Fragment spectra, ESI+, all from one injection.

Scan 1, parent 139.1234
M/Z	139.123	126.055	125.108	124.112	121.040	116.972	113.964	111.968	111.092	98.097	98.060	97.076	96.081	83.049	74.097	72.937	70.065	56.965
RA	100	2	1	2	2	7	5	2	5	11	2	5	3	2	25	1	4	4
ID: Ion formula probably C8H15N2+. This spectrum alone may not be enough to confirm it. Eluted at 290 s.
Assigned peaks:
  139.123 C8H15N2+ precursor
  125.108 C7H13N2+ loss of CH2
  111.092 C6H11N2+ loss of C2H4
  98.097 C6H12N+ loss of C2H3N
  97.076 C5H9N2+ loss of C3H6
  96.081 C6H10N+ loss of C2H5N
  74.097 C4H12N+ loss of C4H3N
  70.065 C4H8N+ loss of C4H7N

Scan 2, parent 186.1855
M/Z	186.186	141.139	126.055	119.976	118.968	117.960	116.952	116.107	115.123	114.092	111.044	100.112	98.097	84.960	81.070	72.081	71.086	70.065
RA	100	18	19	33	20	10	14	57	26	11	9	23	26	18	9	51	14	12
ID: C11H24NO+; most likely C11H23NO as [M+H]+. No structure assigned. Eluted at 289 s.

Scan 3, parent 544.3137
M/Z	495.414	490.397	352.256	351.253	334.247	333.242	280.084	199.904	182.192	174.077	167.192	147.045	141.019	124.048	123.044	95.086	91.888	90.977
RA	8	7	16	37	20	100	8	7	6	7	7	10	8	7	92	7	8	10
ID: C27H46NO10+; most likely C27H42O10 as [M+NH4]+. No structure assigned. Eluted at 277 s.
Assigned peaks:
  351.253 C21H35O4+
  333.242 C21H33O3+
  182.192 C12H24N+
  174.077 C7H12NO4+
  147.045 C9H7O2+
  141.019 C6H5O4+
  123.044 C7H7O2+
  95.086 C7H11+
Ranked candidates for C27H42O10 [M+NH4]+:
  O=C(O)CCCCCCCCCCCCCCc1cc(O)cc(OC2OC(C(=O)O)C(O)C(O)C2O)c1 (in silico), p=15%
  none of these, p=85%

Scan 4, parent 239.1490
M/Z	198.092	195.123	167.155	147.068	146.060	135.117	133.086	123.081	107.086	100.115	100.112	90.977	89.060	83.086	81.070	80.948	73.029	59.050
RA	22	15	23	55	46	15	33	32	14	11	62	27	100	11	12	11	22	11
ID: Likely pentaethylene glycol, OCCOCCOCCOCCOCCO (C10H22O6, [M+H]+). Eluted at 294 s.

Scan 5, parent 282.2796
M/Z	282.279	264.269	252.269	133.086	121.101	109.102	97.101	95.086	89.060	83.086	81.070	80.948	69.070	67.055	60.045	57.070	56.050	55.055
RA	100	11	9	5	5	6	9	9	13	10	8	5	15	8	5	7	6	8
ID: [M+H-H2O]+ of C18H37NO2; a weak lead is 3-aminooctadec-4-ene-1,2-diol, CCCCCCCCCCCCCC=CC(N)C(O)CO or something close to it. Eluted at 287 s.
Assigned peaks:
  282.279 C18H36NO+ precursor
  264.269 C18H34N+ loss of H2O
  252.269 C17H34N+ loss of CH2O
  121.101 C9H13+
  109.102 C8H13+
  97.101 C7H13+
  95.086 C7H11+
  83.086 C6H11+
  81.070 C6H9+
  69.070 C5H9+
  67.055 C5H7+
  60.045 C2H6NO+
  57.070 C4H9+
  56.050 C3H6N+
  55.055 C4H7+

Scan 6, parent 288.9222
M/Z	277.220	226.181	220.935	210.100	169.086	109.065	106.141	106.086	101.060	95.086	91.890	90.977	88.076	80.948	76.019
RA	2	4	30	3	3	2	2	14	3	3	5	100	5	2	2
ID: Likely inorganic or metal-containing ion. This scan alone may not settle the call. Eluted at 287 s.

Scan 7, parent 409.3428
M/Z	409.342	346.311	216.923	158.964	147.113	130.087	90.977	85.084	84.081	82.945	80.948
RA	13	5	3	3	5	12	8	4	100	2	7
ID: A weak lead: FA 18:2 amide of lysine, C24H44N2O3, [M+H]+. This scan alone may not settle the call. Eluted at 295 s.
Assigned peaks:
  409.342 C24H45N2O3+ precursor
  346.311 C23H40NO+ loss of CH5NO2
  147.113 C6H15N2O2+
  130.087 C6H12NO2+
  84.081 C5H10N+

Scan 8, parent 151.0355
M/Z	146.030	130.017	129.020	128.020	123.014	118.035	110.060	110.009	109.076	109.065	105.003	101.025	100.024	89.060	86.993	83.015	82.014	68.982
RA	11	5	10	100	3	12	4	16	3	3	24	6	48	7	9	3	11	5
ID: Reads as magnesium adduct ion (MgC5H7N2O2+). Eluted at 276 s.

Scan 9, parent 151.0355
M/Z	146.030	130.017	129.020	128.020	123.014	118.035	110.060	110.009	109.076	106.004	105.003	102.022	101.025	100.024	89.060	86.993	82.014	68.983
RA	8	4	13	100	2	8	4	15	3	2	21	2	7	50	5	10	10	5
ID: Reads as magnesium adduct ion (MgC5H7N2O2+). Eluted at 297 s.

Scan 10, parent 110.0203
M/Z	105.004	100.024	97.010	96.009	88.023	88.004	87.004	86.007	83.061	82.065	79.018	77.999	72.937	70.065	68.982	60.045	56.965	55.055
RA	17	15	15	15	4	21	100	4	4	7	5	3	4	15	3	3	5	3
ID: Reads as magnesium adduct ion (MgC2H4N3O+). Eluted at 286 s.

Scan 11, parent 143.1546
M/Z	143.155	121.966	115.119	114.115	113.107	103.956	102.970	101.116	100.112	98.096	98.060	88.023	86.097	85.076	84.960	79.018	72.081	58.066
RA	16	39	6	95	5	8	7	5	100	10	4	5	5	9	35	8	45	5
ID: C8H19N2+; most likely C8H18N2 as [M+H]+. No structure assigned. Eluted at 274 s.
Assigned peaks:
  143.155 C8H19N2+ precursor
  113.107 C6H13N2+ loss of C2H6
  100.112 C6H14N+ loss of C2H5N
  98.096 C6H12N+ loss of C2H7N
  86.097 C5H12N+ loss of C3H7N
  85.076 C4H9N2+ loss of C4H10
  72.081 C4H10N+ loss of C4H9N
  58.066 C3H8N+ loss of C5H11N

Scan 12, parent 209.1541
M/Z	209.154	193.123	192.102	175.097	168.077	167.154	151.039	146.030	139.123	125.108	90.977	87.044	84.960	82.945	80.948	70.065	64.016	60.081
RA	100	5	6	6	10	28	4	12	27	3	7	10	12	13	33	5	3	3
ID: By mass alone: 167.154 C10H19N2+, 139.123 C8H15N2+, 87.044 C4H7O2+, 60.081 C3H10N+. No confident formula. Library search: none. Eluted at 298 s.

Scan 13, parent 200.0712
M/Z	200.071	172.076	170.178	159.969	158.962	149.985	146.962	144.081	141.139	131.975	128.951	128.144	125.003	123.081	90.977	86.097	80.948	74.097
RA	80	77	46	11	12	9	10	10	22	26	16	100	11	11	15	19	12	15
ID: Ion formula probably C12H10NO2+. This spectrum alone may not be enough to confirm it. Some main peaks are unassigned, so the spectrum may be mixed. Eluted at 291 s.

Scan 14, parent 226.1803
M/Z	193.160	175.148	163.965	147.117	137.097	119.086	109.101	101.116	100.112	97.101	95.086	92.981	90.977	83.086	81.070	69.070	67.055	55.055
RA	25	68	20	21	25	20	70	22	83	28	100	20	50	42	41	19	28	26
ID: Ion formula probably C13H24NO2+. Eluted at 284 s.
Assigned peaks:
  147.117 C11H15+ loss of C2H9NO2
  137.097 C9H13O+ loss of C4H11NO
  119.086 C9H11+
  109.101 C8H13+
  100.112 C6H14N+
  97.101 C7H13+
  95.086 C7H11+
  83.086 C6H11+
  81.070 C6H9+
  69.070 C5H9+
  67.055 C5H7+
  55.055 C4H7+

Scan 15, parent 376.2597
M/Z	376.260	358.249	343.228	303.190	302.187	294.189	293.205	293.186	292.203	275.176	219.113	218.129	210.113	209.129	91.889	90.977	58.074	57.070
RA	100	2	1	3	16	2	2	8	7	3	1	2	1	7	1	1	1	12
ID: Likely CC(C)(C)C(=O)Nc1cc(NC(=O)C(C)(C)C)cc(NC(=O)C(C)(C)C)c1 (C21H33N3O3, [M+H]+). Eluted at 278 s.
Assigned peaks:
  376.260 C21H34N3O3+ precursor
  358.249 C21H32N3O2+ loss of H2O
  302.187 C17H24N3O2+ loss of C4H10O
  293.186 C16H25N2O3+ loss of C5H9N
  292.203 C16H26N3O2+ from *Nc1cc(NC(=O)C(C)(C)C)cc(NC(=O)C(C)(C)C)c1
  275.176 C16H23N2O2+ from *c1cc(NC(=O)C(C)(C)C)cc(NC(=O)C(C)(C)C)c1
  219.113 C12H15N2O2+
  218.129 C12H16N3O+
  210.113 C11H16NO3+
  209.129 C11H17N2O2+
  57.070 C4H9+ from *C(C)(C)C
Ranked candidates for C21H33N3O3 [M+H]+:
  CC(C)(C)C(=O)Nc1cc(NC(=O)C(C)(C)C)cc(NC(=O)C(C)(C)C)c1, p=75%
  none of these, p=25%

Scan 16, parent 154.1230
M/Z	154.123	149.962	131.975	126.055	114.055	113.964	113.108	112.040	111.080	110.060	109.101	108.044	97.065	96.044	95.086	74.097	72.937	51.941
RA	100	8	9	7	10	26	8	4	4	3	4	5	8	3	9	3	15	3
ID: Ion formula probably C9H16NO+. Eluted at 281 s.

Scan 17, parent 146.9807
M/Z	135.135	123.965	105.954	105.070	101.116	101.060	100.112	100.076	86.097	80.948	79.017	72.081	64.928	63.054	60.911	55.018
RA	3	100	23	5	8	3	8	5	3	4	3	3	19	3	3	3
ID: Likely inorganic or metal-containing ion. Eluted at 282 s.

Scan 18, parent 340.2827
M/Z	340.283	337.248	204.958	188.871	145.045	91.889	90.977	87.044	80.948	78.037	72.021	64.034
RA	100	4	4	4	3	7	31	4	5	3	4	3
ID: Composition C18H39NNaO3+; not identified further. This ion alone may not settle the call. Eluted at 280 s.

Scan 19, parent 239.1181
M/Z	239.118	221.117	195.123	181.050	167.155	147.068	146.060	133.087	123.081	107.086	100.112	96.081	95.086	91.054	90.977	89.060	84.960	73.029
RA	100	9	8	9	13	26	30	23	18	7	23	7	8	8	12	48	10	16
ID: Ion formula probably C15H15N2O+. This spectrum alone may not be enough to confirm it. Eluted at 282 s.

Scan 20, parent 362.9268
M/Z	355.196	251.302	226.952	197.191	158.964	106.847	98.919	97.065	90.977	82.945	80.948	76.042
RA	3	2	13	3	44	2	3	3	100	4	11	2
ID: Likely inorganic or metal-containing ion. Eluted at 293 s.

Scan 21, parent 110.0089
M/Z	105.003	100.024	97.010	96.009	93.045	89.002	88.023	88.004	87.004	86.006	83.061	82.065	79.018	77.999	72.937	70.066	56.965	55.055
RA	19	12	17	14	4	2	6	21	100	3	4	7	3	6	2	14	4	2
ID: Reads as magnesium adduct ion (MgC3H4NO2+). Eluted at 283 s.

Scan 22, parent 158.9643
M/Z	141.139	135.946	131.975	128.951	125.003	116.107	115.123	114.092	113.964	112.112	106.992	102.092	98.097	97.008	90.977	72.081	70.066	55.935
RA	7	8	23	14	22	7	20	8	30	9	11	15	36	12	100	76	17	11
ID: No confident formula. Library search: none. Eluted at 285 s.

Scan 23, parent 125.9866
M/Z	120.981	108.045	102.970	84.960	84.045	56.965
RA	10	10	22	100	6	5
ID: Reads as calcium adduct ion (CaC3H4NO2+). Eluted at 284 s.

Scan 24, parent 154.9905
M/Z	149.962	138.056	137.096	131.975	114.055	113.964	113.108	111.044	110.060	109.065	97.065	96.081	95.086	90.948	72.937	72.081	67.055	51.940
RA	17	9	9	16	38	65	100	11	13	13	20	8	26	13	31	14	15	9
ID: Likely inorganic or metal-containing ion. This scan alone may not settle the call. Eluted at 298 s.

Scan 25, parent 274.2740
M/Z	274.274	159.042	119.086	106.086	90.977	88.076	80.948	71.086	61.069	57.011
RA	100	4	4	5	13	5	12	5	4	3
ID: Composition C16H36NO2+; not identified further. Eluted at 275 s.

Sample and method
Species: Mus musculus
MS platform: Q Exactive
Run details: treatment: mono-colonized with Parabacteroides merdae; material: feces
Study: Mono-Colonized GF Reporter Mice
Tags: Germ-free, Mouse
Repository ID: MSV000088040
